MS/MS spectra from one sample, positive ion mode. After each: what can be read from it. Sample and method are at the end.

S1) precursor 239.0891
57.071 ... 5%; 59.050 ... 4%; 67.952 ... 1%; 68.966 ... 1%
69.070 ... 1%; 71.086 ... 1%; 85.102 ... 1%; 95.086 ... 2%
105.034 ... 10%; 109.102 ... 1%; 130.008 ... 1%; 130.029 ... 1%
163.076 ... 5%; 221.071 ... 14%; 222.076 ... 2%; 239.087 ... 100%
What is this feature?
By mass alone: 109.102 C8H13+, 95.086 C7H11+, 85.102 C6H13+, 71.086 C5H11+, 69.070 C5H9+, 59.050 C3H7O+, 57.071 C4H9+. Retention 0.5 min.

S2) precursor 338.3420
55.055 ... 25% [C4H7+]; 57.034 ... 5% [C3H5O+]; 57.071 ... 66% [C4H9+]; 67.055 ... 24% [C5H7+]
69.071 ... 85% [C5H9+]; 71.086 ... 56% [C5H11+]; 81.071 ... 59% [C6H9+]; 83.086 ... 99% [C6H11+]
85.102 ... 27% [C6H13+]; 86.061 ... 12% [C4H8NO+]; 93.071 ... 19% [C7H9+]; 95.086 ... 53% [C7H11+]
97.065 ... 22% [C6H9O+]; 97.102 ... 100% [C7H13+]; 100.076 ... 25% [C5H10NO+]; 107.086 ... 17% [C8H11+]
109.101 ... 45% [C8H13+]; 111.081 ... 22% [C7H11O+]; 111.117 ... 41% [C8H15+]; 114.092 ... 33% [C6H12NO+]
121.102 ... 36% [C9H13+]; 123.117 ... 21% [C9H15+]; 125.097 ... 16% [C8H13O+]; 125.133 ... 11% [C9H17+]
128.107 ... 22% [C7H14NO+]; 135.117 ... 37% [C10H15+]; 137.132 ... 5% [C10H17+]; 139.112 ... 12% [C9H15O+ (C13H29N lost)]
142.123 ... 11% [C8H16NO+ (C14H28 lost)]; 149.133 ... 32% [C11H17+ (C11H27NO lost)]; 163.148 ... 19% [C12H19+ (C10H25NO lost)]; 177.164 ... 11% [C13H21+ (C9H23NO lost)]
191.179 ... 5%; 303.304 ... 19%; 321.315 ... 15%; 338.342 ... 27% [C22H44NO+ precursor]
What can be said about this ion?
Likely formula C22H43NO ([M+H]+, ion C22H44NO+). Class: Fatty Acyls. Confidence 0.94. Retention 0.8 min.

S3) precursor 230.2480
55.935 ... 3%; 57.071 ... 9% [C4H9+ (C10H23NO lost)]; 58.066 ... 45% [C3H8N+ (C11H24O lost)]; 61.040 ... 2%
62.061 ... 8% [C2H8NO+ (C12H24 lost)]; 69.071 ... 3% [C5H9+ (C9H23NO lost)]; 71.086 ... 5% [C5H11+ (C9H21NO lost)]; 72.938 ... 1%
81.070 ... 2%; 83.086 ... 2% [C6H11+ (C8H21NO lost)]; 85.102 ... 3% [C6H13+ (C8H19NO lost)]; 88.969 ... 4%
89.060 ... 2%; 90.948 ... 3%; 95.086 ... 3% [C7H11+ (C7H21NO lost)]; 107.086 ... 2%
108.045 ... 2%; 109.048 ... 2%; 109.102 ... 2% [C8H13+ (C6H19NO lost)]; 113.964 ... 4%
128.951 ... 18%; 135.946 ... 4%; 141.001 ... 1%; 146.961 ... 9%
149.132 ... 2%; 153.956 ... 2%; 158.962 ... 3%; 161.961 ... 8%
179.971 ... 5%; 189.993 ... 2%; 212.238 ... 7% [C14H30N+ (H2O lost)]; 230.248 ... 100% [C14H32NO+ precursor]
Annotation?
Likely formula C14H31NO ([M+H]+, ion C14H32NO+). Confidence 0.83. Retention 0.8 min.

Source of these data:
Source given for the study: environmental samples
Study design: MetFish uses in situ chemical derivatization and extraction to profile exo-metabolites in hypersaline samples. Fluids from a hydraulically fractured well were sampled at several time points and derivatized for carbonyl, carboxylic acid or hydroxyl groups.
This injection: material: fracking fluid; method: amino acid targeted analysis
Project: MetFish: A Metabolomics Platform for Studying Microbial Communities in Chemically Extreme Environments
